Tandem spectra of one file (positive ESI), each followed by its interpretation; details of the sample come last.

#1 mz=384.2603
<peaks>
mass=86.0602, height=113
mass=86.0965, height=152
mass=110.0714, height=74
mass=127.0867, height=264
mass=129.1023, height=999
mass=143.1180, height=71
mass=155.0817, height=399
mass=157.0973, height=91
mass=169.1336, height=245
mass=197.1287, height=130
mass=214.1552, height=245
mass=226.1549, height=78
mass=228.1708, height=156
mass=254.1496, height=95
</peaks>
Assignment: Tentative composition C18H34N5O4+. (p = 0.80). Retention 1.7 min.
Structure candidates for C18H33N5O4 [M+H]+, most likely first: CC1NC(=O)C(C(C)C)NC(=O)C(CCCCN)NC(=O)C(C)(C)NC1=O (in silico): 4% | CCC(C)C1NC(=O)C(C)(C)NC(=O)C(CCCCN)NC(=O)CNC1=O (in silico): 4% | CC(C)CC1NC(=O)C(C)(C)NC(=O)C(CCCCN)NC(=O)CNC1=O (in silico): 3% | none of these: 89%
Peaks: 254.1496 C12H20N3O3+ (loss of C6H14N2O) | 228.1708 C11H22N3O2+ (loss of C7H12N2O2) | 226.1549 C11H20N3O2+ (loss of C7H14N2O2) | 214.1552 C10H20N3O2+ (loss of C8H14N2O2) | 197.1287 C10H17N2O2+ (loss of C8H17N3O2) | 169.1336 C9H17N2O+ | 157.0973 C7H13N2O2+ | 155.0817 C7H11N2O2+ | 143.1180 C7H15N2O+ | 129.1023 C6H13N2O+ | 127.0867 C6H11N2O+ | 110.0714 C5H8N3+ | 86.0965 C5H12N+ | 86.0602 C4H8NO+

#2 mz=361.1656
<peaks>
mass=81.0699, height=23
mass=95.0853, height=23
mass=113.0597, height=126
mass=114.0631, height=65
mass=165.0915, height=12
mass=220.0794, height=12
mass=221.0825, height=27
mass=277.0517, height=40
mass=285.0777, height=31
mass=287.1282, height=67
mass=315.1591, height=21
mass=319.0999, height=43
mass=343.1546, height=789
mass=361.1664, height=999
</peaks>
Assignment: Tentative composition C20H26NO3S+. What was isolated is the M+1 isotope of that ion. Retention 5.1 min.

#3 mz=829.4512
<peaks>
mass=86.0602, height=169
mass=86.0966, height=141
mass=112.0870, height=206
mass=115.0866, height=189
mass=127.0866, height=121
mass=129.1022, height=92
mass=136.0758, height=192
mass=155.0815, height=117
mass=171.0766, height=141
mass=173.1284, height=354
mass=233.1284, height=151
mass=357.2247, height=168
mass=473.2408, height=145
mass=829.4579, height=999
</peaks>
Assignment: Small ions: 173.1284 C8H17N2O2+, 171.0766 C7H11N2O3+, 155.0815 C7H11N2O2+, 136.0758 C8H10NO+, 129.1022 C6H13N2O+, 127.0866 C6H11N2O+, 115.0866 C5H11N2O+, 112.0870 C5H10N3+, 86.0966 C5H12N+, 86.0602 C4H8NO+. Possible markers: 136.0758 (tyrosine immonium), 86.0966 (leucine or isoleucine immonium). Retention 2.1 min.

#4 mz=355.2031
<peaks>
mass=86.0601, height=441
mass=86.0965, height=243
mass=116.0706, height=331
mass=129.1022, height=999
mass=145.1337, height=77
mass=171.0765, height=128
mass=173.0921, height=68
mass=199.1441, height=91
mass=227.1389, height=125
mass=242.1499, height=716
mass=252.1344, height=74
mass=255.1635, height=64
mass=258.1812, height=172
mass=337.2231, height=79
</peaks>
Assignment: Small ions: 173.0921 C7H13N2O3+, 171.0765 C7H11N2O3+, 145.1337 C7H17N2O+, 129.1022 C6H13N2O+, 116.0706 C5H10NO2+, 86.0965 C5H12N+, 86.0601 C4H8NO+. Possible markers: 86.0965 (leucine or isoleucine immonium). Retention 1.6 min.

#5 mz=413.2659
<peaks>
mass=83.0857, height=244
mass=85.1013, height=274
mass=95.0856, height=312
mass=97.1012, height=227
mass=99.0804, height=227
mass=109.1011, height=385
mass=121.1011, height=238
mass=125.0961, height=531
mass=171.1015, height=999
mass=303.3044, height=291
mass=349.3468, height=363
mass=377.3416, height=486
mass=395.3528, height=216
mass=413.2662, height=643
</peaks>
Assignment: Tentative composition C24H38NaO4+. (p = 0.54). Retention 7.3 min.
Peaks: 413.2662 C24H38NaO4+ precursor | 171.1015 C9H15O3+ | 125.0961 C8H13O+ | 121.1011 C9H13+ | 109.1011 C8H13+ | 99.0804 C6H11O+ | 97.1012 C7H13+ | 95.0856 C7H11+ | 85.1013 C6H13+ | 83.0857 C6H11+

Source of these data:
Species: Homo sapiens
Acquired on: Q Exactive
Study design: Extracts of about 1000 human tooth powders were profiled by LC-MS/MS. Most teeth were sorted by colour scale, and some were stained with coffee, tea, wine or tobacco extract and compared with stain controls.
Clinical group: no disease reported
Extract: methanol-water (1:1)
Method: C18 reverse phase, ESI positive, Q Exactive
Material: tooth powder
Title: phase2 1000 teeth
